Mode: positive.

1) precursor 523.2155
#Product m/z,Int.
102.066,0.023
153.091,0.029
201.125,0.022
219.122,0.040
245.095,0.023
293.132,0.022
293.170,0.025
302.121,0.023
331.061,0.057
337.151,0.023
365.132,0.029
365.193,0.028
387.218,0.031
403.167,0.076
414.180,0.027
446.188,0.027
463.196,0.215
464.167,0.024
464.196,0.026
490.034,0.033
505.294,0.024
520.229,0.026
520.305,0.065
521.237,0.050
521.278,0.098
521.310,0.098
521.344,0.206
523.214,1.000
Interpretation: Best ion formula, uncertain: C24H36NaO11+. This scan alone may not settle the call. Retention time: 3.6 min.

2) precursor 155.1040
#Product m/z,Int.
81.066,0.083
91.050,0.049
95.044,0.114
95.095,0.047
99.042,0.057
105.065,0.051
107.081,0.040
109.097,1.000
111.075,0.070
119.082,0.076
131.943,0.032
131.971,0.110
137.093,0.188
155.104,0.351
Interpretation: Best ion formula, uncertain: C7H16NaO2+. Retention time: 3.6 min.
Peak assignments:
  155.104 precursor
  137.093 C7H14NaO+
  99.042 C3H8NaO2+

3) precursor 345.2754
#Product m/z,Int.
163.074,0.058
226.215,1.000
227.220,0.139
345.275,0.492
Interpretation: Likely CCCCCCCCCCCC(=O)NCCN(CCO)CC(=O)O or a close isomer (C18H36N2O4, [M+H]+). Likely class: Carboxylic acids and derivatives. Retention time: 3.6 min.
Peak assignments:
  345.275 precursor
  226.215 C14H28NO+
  163.074 C10H11O2+
Ranked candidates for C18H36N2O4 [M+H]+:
  CCCCCCCCCCCC(=O)NCCN(CCO)CC(=O)O (0.70)
  not listed (0.30)

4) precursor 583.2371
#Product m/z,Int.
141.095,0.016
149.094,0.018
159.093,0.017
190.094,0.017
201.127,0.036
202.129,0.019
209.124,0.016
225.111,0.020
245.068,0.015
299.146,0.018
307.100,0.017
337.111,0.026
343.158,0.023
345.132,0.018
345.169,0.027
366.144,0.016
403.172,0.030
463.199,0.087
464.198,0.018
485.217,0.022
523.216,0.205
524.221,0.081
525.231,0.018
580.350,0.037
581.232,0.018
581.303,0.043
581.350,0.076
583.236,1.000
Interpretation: Best ion formula, uncertain: C26H40NaO13+. This scan alone may not settle the call. Retention time: 3.6 min.
Peak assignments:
  583.236 precursor
  403.172 C20H28NaO7+
  345.169 C20H25O5+
  345.132 C17H22NaO6+
  343.158 C13H27O10+
  225.111 C12H17O4+
  201.127 C14H17O+

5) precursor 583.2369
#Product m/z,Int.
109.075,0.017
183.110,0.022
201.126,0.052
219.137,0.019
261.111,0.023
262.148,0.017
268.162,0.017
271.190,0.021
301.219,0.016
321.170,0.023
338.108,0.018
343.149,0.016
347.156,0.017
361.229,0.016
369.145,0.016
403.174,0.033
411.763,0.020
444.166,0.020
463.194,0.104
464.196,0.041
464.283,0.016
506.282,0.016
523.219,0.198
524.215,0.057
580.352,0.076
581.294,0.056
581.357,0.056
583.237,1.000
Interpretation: Best ion formula, uncertain: C26H40NaO13+. This scan alone may not settle the call. Retention time: 3.6 min.
Peak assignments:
  583.237 precursor
  523.219 C26H35O11+
  403.174 C20H28NaO7+
  361.229 C20H34NaO4+
  343.149 C18H24NaO5+
  321.170 C18H25O5+
  271.190 C15H27O4+
  261.111 C15H17O4+
  219.137 C14H19O2+
  201.126 C14H17O+

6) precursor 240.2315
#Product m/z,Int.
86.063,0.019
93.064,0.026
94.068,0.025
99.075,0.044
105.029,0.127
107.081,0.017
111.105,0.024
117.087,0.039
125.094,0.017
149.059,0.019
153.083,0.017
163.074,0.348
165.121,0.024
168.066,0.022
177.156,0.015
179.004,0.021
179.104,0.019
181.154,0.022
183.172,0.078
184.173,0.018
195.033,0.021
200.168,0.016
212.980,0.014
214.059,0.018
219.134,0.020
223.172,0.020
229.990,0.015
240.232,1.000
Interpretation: Best ion formula, uncertain: C15H30NO+. Possibly formed in the source. Retention time: 3.7 min.

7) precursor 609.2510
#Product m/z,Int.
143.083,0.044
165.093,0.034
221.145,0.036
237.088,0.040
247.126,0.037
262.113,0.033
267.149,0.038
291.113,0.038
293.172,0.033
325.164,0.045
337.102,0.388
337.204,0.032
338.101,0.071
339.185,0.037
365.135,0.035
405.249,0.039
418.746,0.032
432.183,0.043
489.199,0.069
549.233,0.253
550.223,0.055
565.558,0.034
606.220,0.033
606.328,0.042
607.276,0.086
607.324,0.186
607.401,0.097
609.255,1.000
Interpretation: Best ion formula, uncertain: C28H42NaO13+. This scan alone may not settle the call. Retention time: 3.7 min.

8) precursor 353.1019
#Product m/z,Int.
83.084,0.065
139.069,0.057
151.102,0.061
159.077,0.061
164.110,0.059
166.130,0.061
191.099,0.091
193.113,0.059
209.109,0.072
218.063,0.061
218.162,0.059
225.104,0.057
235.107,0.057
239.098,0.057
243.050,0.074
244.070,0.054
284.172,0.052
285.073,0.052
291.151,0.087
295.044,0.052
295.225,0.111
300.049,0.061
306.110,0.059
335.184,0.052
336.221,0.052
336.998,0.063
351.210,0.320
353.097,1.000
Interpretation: Best ion formula, uncertain: C18H18NaO6+. Another ion of the same compound would help confirm this. Retention time: 3.7 min.

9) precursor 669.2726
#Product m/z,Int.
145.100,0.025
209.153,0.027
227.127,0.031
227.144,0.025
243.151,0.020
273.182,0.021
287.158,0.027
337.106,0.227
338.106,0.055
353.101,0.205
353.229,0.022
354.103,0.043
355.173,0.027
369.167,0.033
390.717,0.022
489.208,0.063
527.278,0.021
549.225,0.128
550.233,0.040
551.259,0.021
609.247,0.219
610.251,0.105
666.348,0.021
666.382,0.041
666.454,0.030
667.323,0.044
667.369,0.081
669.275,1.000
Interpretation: Best ion formula, uncertain: C30H46NaO15+. Retention time: 3.7 min.
Peak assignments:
  669.275 precursor
  609.247 C28H42NaO13+
  489.208 C24H34NaO9+
  369.167 C20H26NaO5+
  287.158 C16H24NaO3+
  227.127 C12H19O4+
  209.153 C13H21O2+
  145.100 C11H13+

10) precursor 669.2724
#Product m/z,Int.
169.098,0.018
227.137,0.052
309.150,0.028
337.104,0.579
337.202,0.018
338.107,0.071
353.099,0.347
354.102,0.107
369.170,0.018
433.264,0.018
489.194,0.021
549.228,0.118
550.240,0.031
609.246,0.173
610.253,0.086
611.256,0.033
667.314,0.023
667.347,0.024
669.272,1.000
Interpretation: Best ion formula, uncertain: C30H46NaO15+. Retention time: 3.7 min.
Peak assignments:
  669.272 precursor
  609.246 C28H42NaO13+
  227.137 C14H20NaO+

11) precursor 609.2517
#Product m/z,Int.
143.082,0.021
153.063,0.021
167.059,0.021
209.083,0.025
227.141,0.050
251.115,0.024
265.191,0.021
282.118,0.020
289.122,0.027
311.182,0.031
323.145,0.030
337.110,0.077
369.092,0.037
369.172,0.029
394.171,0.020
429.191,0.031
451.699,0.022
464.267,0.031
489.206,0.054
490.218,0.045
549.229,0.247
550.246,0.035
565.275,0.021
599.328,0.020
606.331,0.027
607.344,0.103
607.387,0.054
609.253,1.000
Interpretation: Best ion formula, uncertain: C28H42NaO13+. Retention time: 3.7 min.
Peak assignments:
  609.253 precursor
  429.191 C17H33O12+
  369.172 C15H29O10+
Ranked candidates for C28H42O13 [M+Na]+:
  Taxumairol O, CC(=O)OC1CC2(O)C(O)C3C(O)(CO)C(O)CC(OC(C)=O)C3(C)C(OC(C)=O)C(OC(C)=O)C(=C1C)C2(C)C (0.14)
  not listed (0.86)

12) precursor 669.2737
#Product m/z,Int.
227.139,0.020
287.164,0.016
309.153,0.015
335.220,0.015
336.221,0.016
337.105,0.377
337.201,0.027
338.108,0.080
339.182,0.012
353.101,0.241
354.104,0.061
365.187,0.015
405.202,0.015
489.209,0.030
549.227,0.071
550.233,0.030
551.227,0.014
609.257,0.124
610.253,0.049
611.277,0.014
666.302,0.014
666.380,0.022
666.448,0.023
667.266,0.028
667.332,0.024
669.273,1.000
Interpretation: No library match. Candidate ion formulas, none certain: C32H45O15+ (83% of fragment height). Retention time: 3.7 min.

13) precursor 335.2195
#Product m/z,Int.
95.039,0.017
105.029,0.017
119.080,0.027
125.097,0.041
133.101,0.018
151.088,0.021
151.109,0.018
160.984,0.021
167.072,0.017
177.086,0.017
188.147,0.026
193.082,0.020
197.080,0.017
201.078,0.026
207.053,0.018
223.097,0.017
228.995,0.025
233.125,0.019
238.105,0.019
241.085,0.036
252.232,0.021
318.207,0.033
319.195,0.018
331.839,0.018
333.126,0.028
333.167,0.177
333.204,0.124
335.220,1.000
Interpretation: Best ion formula, uncertain: C20H31O4+. This scan alone may not settle the call. Retention time: 3.7 min.

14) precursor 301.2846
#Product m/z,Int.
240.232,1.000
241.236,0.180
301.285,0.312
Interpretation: Likely lauramidopropyl dimethylamine oxide, CCCCCCCCCCCC(=O)NCCC[N+](C)(C)[O-] or a close isomer (C17H36N2O2, [M+H]+). Likely class: Fatty Acyls. Retention time: 3.8 min.
Peak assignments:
  301.285 precursor
  240.232 C15H30NO+
Ranked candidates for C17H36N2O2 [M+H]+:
  lauramidopropyl dimethylamine oxide, CCCCCCCCCCCC(=O)NCCC[N+](C)(C)[O-] (0.76)
  not listed (0.24)

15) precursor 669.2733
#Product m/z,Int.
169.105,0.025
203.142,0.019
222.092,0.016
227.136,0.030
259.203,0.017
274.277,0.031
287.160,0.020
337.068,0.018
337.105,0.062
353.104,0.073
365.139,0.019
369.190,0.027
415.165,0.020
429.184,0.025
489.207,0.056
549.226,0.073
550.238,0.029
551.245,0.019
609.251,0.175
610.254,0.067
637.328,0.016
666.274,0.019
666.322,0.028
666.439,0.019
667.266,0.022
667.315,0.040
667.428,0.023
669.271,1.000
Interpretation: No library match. No formula scored well. Losses from the precursor: C2H4O2 to 609.251, C6H12O6 to 489.207. Retention time: 3.8 min.

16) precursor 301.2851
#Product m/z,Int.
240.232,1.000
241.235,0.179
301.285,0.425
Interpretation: Likely lauramidopropyl dimethylamine oxide, CCCCCCCCCCCC(=O)NCCC[N+](C)(C)[O-] or a close isomer (C17H36N2O2, [M+H]+). Likely class: Fatty Acyls. Retention time: 3.8 min.
Peak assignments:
  301.285 precursor
  240.232 C15H30NO+
Ranked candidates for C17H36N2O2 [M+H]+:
  lauramidopropyl dimethylamine oxide, CCCCCCCCCCCC(=O)NCCC[N+](C)(C)[O-] (0.76)
  not listed (0.24)

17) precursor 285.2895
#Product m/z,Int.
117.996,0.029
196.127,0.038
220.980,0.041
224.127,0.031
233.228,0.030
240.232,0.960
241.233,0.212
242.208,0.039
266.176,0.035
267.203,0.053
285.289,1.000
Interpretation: Best ion formula, uncertain: C17H37N2O+. Retention time: 3.8 min.
Peak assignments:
  285.289 precursor
  240.232 C15H30NO+
Ranked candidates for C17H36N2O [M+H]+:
  N-[2-(dimethylamino)ethyl]tridecanamide, CCCCCCCCCCCCC(=O)NCCN(C)C (0.10)
  N-[3-(Dimethylamino)propyl]dodecanamide, CCCCCCCCCCCC(=O)NCCCN(C)C (0.10)
  N-[3-(ethylamino)propyl]dodecanamide, CCCCCCCCCCCC(=O)NCCCNCC (0.04)
  not listed (0.76)

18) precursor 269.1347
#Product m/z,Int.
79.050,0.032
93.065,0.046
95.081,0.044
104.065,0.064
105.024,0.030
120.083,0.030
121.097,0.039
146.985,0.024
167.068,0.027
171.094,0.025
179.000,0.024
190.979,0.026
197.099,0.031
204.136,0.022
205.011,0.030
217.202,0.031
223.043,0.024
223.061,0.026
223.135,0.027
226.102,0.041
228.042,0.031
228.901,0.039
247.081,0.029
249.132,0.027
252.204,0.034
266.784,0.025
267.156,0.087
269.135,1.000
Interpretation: Best ion formula, uncertain: C12H22NaO5+. Another ion of the same compound would help confirm this. Retention time: 3.8 min.

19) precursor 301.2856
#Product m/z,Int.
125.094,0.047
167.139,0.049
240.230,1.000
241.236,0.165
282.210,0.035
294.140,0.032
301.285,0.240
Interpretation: Likely formula C17H36N2O2 ([M+H]+, ion C17H37N2O2+). This scan alone may not settle the call. Retention time: 3.8 min.
Peak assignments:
  301.285 precursor
  240.230 C15H30NO+
  125.094 C8H13O+
Ranked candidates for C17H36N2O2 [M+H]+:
  lauramidopropyl dimethylamine oxide, CCCCCCCCCCCC(=O)NCCC[N+](C)(C)[O-] (0.45)
  not listed (0.55)

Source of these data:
Source: Homo sapiens
Instrument: maXis
Study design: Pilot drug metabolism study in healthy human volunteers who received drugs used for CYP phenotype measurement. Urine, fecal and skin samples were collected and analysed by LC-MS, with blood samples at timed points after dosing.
Material: skin
Clinical group: healthy
Project: DrugMetabolism
Tags: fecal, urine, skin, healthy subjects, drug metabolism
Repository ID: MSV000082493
